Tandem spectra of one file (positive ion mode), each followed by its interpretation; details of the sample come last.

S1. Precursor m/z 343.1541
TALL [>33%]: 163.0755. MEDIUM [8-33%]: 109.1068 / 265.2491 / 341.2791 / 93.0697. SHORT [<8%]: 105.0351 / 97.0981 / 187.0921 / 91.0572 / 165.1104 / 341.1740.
Likely Di(propylene glycol) dibenzoate, CC(COCC(C)OC(=O)c1ccccc1)OC(=O)c1ccccc1 (C20H22O5, [M+H]+). Confidence 0.84. Elutes at 8.3 min.
Peaks:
163.0755: C10H11O2+ from *CC(C)OC(=O)c1ccccc1
105.0351: C7H5O+ benzoyl
93.0697: C7H9+
Ranked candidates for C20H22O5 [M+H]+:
Di(propylene glycol) dibenzoate, CC(COCC(C)OC(=O)c1ccccc1)OC(=O)c1ccccc1: 0.84
2-(2-benzoyloxypropoxy)propyl benzoate, CC(COC(=O)c1ccccc1)OCC(C)OC(=O)c1ccccc1: 0.04
none of these: 0.12

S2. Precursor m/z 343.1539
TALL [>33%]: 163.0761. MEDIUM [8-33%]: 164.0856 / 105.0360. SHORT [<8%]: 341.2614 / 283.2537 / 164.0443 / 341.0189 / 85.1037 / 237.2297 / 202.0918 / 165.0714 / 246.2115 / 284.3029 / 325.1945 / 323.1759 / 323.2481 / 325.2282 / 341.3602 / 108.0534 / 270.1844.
Likely Di(propylene glycol) dibenzoate, CC(COCC(C)OC(=O)c1ccccc1)OC(=O)c1ccccc1 (C20H22O5, [M+H]+). Confidence 0.81. Elutes at 7.9 min.
Peaks:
163.0761: C10H11O2+ from *CC(C)OC(=O)c1ccccc1
Ranked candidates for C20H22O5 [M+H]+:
Di(propylene glycol) dibenzoate, CC(COCC(C)OC(=O)c1ccccc1)OC(=O)c1ccccc1: 0.81
none of these: 0.19

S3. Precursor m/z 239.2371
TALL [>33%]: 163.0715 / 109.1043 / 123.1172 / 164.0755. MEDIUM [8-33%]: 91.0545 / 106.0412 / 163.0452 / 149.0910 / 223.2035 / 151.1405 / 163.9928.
Ion formula probably C16H31O+. Much of the strong signal is not assigned to this ion. Elutes at 7.9 min.

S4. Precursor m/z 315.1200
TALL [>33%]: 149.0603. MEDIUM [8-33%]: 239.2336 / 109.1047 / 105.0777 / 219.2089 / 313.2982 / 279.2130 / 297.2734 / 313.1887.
C16H20NaO5+; most likely C16H20O5 as [M+Na]+. No structure assigned. This scan alone may not settle the call. Confidence 0.70. Elutes at 8.3 min.
Peaks:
149.0603: C9H9O2+
Ranked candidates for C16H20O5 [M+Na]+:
2-[2-(2-prop-2-ynoxyethoxy)ethoxy]ethyl benzoate, C#CCOCCOCCOCCOC(=O)c1ccccc1: 0.27
none of these: 0.73

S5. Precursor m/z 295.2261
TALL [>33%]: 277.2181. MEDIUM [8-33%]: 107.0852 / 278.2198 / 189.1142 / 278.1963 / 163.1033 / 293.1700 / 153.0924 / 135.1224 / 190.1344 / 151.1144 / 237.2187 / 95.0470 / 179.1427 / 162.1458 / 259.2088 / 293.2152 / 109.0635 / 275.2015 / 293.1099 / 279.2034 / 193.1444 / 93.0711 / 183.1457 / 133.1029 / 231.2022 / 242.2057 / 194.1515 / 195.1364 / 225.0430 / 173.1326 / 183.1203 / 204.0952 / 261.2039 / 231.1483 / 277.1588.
Ion formula C18H31O3+; adduct and structure open. Elutes at 8.4 min.

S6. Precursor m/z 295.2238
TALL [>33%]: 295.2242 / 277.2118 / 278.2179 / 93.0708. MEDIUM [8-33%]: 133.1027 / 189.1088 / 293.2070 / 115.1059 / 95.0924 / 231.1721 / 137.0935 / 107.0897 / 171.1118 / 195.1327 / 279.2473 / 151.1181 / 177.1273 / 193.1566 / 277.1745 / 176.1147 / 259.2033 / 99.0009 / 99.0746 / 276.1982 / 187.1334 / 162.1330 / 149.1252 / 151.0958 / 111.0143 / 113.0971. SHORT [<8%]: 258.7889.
Ion formula probably C18H31O3+. This scan alone may not settle the call. Much of the strong signal is not assigned to this ion. Elutes at 8.3 min.

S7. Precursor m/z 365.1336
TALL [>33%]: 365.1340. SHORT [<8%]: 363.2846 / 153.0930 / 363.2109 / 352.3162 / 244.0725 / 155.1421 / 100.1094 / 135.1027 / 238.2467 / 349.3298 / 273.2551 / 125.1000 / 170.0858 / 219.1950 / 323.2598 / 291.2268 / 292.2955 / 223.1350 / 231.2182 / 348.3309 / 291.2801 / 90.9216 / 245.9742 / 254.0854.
Ion formula C20H22NaO5+; adduct and structure open. This ion alone may not settle the call. Elutes at 8.1 min.

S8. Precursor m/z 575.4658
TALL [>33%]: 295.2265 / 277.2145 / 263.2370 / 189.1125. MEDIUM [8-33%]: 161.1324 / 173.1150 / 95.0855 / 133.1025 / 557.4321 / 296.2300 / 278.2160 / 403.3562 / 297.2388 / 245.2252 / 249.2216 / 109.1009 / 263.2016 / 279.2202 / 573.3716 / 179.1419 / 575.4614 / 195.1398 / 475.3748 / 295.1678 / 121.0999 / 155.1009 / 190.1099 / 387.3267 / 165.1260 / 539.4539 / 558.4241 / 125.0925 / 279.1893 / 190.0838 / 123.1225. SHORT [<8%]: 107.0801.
Ion formula probably C36H63O5+. Confidence 0.62. Elutes at 8.1 min.
Peaks:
575.4614: C36H63O5+ (precursor)
475.3748: C30H51O4+
403.3562: C27H47O2+
387.3267: C26H43O2+
295.2265: C18H31O3+
295.1678: C20H23O2+
277.2145: C18H29O2+
263.2370: C18H31O+
263.2016: C17H27O2+
249.2216: C17H29O+
245.2252: C18H29+
195.1398: C12H19O2+
189.1125: C9H17O4+
179.1419: C12H19O+
165.1260: C11H17O+
161.1324: C12H17+
133.1025: C10H13+
121.0999: C9H13+
109.1009: C8H13+
95.0855: C7H11+
Ranked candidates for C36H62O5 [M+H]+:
CCCCCC=CCC=CCCCCCCCC(=O)OC(CCCCCCCC(=O)CC=CCCCCC)C(=O)O: 0.09
COCC1OC(OC2CCC3(C)C(=CCC4C3CCC3(C)C(C(C)CCCC(C)C)CCC43)C2)CC(OC)C1OC: 0.07
none of these: 0.84

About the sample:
Organism or sample type: Homo sapiens
Acquired on: maXis
Clinical group: deceased
Extract: 80% methanol
Treatment: decomposition of donor body outdoors
Material: skin swab
Method: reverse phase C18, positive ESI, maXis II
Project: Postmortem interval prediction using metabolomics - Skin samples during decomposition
